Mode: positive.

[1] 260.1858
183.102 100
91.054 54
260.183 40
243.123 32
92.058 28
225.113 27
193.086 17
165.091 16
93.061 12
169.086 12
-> Ion formula probably C13H26NO4+. Estimated probability 0.77. Eluted at 351 s.
Peak formulas, by exact mass: 91.054 C7H7+; 165.091 C10H13O2+ loss of C3H13NO2; 183.102 C10H15O3+ loss of C3H11NO; 260.183 C13H26NO4+ (precursor)

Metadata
Organism or sample type: Pseudo-nitzschia delicatissima
MS platform: Q-Exactive
Extract: filtered (DOM)
Material: culture dissolved organic matter
Project: Pseudonitzschia Metabolomes
